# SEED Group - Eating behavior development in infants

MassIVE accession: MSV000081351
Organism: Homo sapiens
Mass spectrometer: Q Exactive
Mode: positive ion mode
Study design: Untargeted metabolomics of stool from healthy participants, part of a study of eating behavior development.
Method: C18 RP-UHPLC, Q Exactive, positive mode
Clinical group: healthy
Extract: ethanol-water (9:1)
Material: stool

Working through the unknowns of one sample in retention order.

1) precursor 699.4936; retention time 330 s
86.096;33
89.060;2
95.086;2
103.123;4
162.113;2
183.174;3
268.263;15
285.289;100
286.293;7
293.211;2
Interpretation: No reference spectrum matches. Candidate ion formulas, none certain: C41H67N2O7+ 0.39. Fragments with one fitting formula: 86.096 C5H12N+. Often a marker: 86.096 (leucine or isoleucine immonium); isomers are possible.

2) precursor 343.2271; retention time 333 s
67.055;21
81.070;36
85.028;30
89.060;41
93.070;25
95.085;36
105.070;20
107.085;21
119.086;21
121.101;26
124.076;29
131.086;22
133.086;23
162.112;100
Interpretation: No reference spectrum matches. No confident formula. Fragments with one fitting formula: 131.086 C10H11+, 124.076 C7H10NO+, 121.101 C9H13+, 119.086 C9H11+, 107.085 C8H11+, 105.070 C8H9+, 95.085 C7H11+, 93.070 C7H9+, 89.060 C4H9O2+, 85.028 C4H5O2+, 81.070 C6H9+, 67.055 C5H7+. Often a marker: 89.060 (polyethylene glycol unit); isomers are possible.

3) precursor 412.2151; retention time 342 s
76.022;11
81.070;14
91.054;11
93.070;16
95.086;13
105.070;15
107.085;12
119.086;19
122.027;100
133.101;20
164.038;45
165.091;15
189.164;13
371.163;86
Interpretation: Ion C21H34NO5S+, likely [M+H]+ of C21H33NO5S; structure open. Estimated probability 0.88.
Ranked candidates for C21H33NO5S [M+H]+: CCCCCCCC=CC=CC=CC(CC(=O)O)SCC(NC(C)=O)C(=O)O (in silico), p=0.14; CCCCCC=CC=CC=CC(CCCC(=O)O)SCC(NC(C)=O)C(=O)O (in silico), p=0.03; other, p=0.83
Assigned peaks: 189.164 C14H21+; 165.091 C10H13O2+; 164.038 C5H10NO3S+; 122.027 C3H8NO2S+; 119.086 C9H11+; 107.085 C8H11+; 105.070 C8H9+; 95.086 C7H11+; 93.070 C7H9+; 91.054 C7H7+; 81.070 C6H9+; 76.022 C2H6NS+

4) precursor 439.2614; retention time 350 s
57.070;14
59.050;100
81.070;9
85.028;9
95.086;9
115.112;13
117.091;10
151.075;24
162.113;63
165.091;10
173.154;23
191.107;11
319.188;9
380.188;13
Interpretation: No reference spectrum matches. Candidate ion formulas, none certain: C23H39N2O4S+ 0.60. If C23H39N2O4S+: fragments: 380.188 C20H30NO4S+, 191.107 C12H15O2+, 173.154 C10H21O2+, 165.091 C10H13O2+, 162.113 C7H16NO3+, 151.075 C9H11O2+, 117.091 C6H13O2+, 115.112 C7H15O+, 95.086 C7H11+, 85.028 C4H5O2+, 81.070 C6H9+, 59.050 C3H7O+, 57.070 C4H9+. Losses from the precursor: C3H9N to 380.188.

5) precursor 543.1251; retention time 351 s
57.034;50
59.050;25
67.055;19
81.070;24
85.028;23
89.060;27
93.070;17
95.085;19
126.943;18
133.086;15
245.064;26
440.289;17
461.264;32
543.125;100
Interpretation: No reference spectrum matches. No confident formula. Fragments with one fitting formula: 95.085 C7H11+, 93.070 C7H9+, 89.060 C4H9O2+, 85.028 C4H5O2+, 81.070 C6H9+, 67.055 C5H7+, 59.050 C3H7O+, 57.034 C3H5O+. Often a marker: 89.060 (polyethylene glycol unit); isomers are possible.

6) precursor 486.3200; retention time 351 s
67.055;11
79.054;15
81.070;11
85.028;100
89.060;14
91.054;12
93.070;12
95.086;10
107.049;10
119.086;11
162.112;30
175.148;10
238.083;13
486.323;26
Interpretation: Ion C29H44NO5+, likely [M+H]+ of C29H43NO5; structure open. Estimated probability 0.85.
Assigned peaks: 486.323 C29H44NO5+ precursor; 238.083 C12H14O5+•; 175.148 C13H19+; 162.112 C7H16NO3+; 119.086 C9H11+; 107.049 C7H7O+; 95.086 C7H11+; 93.070 C7H9+; 91.054 C7H7+; 85.028 C4H5O2+; 81.070 C6H9+; 79.054 C6H7+; 67.055 C5H7+

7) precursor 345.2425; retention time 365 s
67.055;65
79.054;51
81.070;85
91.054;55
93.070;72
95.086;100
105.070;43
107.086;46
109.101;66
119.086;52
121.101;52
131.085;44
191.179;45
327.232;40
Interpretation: Best ion formula, uncertain: C22H33O3+. Estimated probability 0.78.
Assigned peaks: 327.232 C22H31O2+ loss of H2O; 191.179 C14H23+ loss of C8H10O3; 131.085 C10H11+; 121.101 C9H13+; 119.086 C9H11+; 109.101 C8H13+; 107.086 C8H11+; 105.070 C8H9+; 95.086 C7H11+; 93.070 C7H9+; 91.054 C7H7+; 81.070 C6H9+; 79.054 C6H7+; 67.055 C5H7+

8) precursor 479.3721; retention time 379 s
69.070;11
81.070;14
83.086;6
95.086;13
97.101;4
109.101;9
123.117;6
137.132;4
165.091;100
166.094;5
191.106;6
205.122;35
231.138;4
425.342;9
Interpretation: Tentatively Cc1c(C)c2c(c(C)c1O)CCC(C)(CCCC(C)CCCC(C)(O)CCC(O)C(C)(C)O)O2 or a related isomer (C29H50O5, [M+H]+). Class: Prenol lipids. Estimated probability 0.51.
Ranked candidates for C29H50O5 [M+H]+: Cc1c(C)c2c(c(C)c1O)CCC(C)(CCCC(C)CCCC(C)(O)CCC(O)C(C)(C)O)O2, p=0.09; CCC(O)C(O)CCC(C)(O)CCCC(C)CCCC1(C)CCc2c(C)c(O)c(C)c(C)c2O1, p=0.06; Cc1c(C)c2c(c(C)c1O)CCC(C)(CCCC(CO)CCCC(CO)CCCC(C)CO)O2, p=0.04; other, p=0.81
Assigned peaks: 425.342 C29H45O2+ loss of 3 H2O; 205.122 C13H17O2+; 191.106 C12H15O2+; 165.091 C10H13O2+; 123.117 C9H15+; 109.101 C8H13+; 95.086 C7H11+; 83.086 C6H11+; 81.070 C6H9+; 69.070 C5H9+

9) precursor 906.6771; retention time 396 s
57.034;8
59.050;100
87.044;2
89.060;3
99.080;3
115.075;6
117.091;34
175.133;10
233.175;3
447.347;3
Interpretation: [M+NH4]+ of C45H92O16, probably CC(O)COC(C)COC(C)COC(C)COC(C)COC(C)COC(C)COC(C)COC(C)COC(C)COC(C)COC(C)COC(C)COC(C)COC(C)CO. Estimated probability 0.78.
Ranked candidates for C45H92O16 [M+NH4]+: CC(O)COC(C)COC(C)COC(C)COC(C)COC(C)COC(C)COC(C)COC(C)COC(C)COC(C)COC(C)COC(C)COC(C)COC(C)CO, p=0.78; other, p=0.22
Assigned peaks: 175.133 C9H19O3+; 117.091 C6H13O2+; 115.075 C6H11O2+; 59.050 C3H7O+; 57.034 C3H5O+

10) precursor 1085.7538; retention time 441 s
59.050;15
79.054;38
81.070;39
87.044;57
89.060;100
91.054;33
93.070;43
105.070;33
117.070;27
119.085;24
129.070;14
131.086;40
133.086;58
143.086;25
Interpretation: Tentatively CC(O)COC(C)COC(C)COC(C)COC(C)COC(C)COC(C)COC(C)COC(C)COC(C)COC(C)COC(C)COC(C)COC(C)COC(C)COC(C)COC(C)COC(C)CO (C54H110O19, [M+Na]+). Another ion of the same compound would help confirm this. Estimated probability 0.51.
Assigned peaks: 143.086 C11H11+; 131.086 C10H11+; 129.070 C10H9+; 119.085 C9H11+; 117.070 C9H9+; 105.070 C8H9+; 93.070 C7H9+; 91.054 C7H7+; 89.060 C4H9O2+; 87.044 C4H7O2+; 81.070 C6H9+; 79.054 C6H7+; 59.050 C3H7O+

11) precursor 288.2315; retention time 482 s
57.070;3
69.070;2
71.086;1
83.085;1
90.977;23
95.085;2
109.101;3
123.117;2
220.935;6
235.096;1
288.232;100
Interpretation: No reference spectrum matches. No confident formula. Fragments with one fitting formula: 123.117 C9H15+, 109.101 C8H13+, 95.085 C7H11+, 83.085 C6H11+, 71.086 C5H11+, 69.070 C5H9+, 57.070 C4H9+.

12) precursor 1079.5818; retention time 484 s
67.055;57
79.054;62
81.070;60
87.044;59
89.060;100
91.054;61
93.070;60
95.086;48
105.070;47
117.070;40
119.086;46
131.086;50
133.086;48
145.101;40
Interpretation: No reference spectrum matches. No confident formula. Fragments with one fitting formula: 145.101 C11H13+, 131.086 C10H11+, 119.086 C9H11+, 117.070 C9H9+, 105.070 C8H9+, 95.086 C7H11+, 93.070 C7H9+, 91.054 C7H7+, 89.060 C4H9O2+, 87.044 C4H7O2+, 81.070 C6H9+, 79.054 C6H7+, 67.055 C5H7+. Often a marker: 91.054 (benzyl or tropylium), 89.060 (polyethylene glycol unit); isomers are possible.

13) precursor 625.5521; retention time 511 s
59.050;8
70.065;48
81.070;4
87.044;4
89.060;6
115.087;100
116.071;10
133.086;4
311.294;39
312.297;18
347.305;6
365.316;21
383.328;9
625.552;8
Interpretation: Ion C37H73N2O5+, likely [M+H]+ of C37H72N2O5; structure open. Class: Carboxylic acids and derivatives. Estimated probability 0.95.
Ranked candidates for C37H72N2O5 [M+H]+: Ornithine-containing lipid, CC(C)CCCCCCCCCCCC(=O)OC(CCCCCCCCCCCC(C)C)CC(=O)NC(CCCN)C(=O)O, p=0.15; CCCCCCCCCCCCCCC(CC(=O)NC(CCCN)C(=O)O)OC(=O)CCCCCCCCCCCC(C)C (in silico), p=0.06; CCCCCCCCCCCCCCC(=O)OC(CCCCCCCCCCCCCC)CC(=O)NC(CCCN)C(=O)O (in silico), p=0.03; other, p=0.76
Assigned peaks: 625.552 C37H73N2O5+ precursor; 383.328 C22H43N2O3+; 365.316 C22H41N2O2+; 311.294 C20H39O2+; 116.071 C5H10NO2+; 115.087 C5H11N2O+; 87.044 C4H7O2+; 70.065 C4H8N+; 59.050 C3H7O+

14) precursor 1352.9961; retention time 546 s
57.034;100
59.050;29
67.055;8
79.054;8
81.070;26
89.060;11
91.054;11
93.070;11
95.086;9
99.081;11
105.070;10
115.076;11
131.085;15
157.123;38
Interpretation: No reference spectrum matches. No confident formula. Fragments with one fitting formula: 157.123 C9H17O2+, 131.085 C10H11+, 115.076 C6H11O2+, 105.070 C8H9+, 99.081 C6H11O+, 95.086 C7H11+, 93.070 C7H9+, 91.054 C7H7+, 89.060 C4H9O2+, 81.070 C6H9+, 79.054 C6H7+, 67.055 C5H7+, 59.050 C3H7O+, 57.034 C3H5O+.
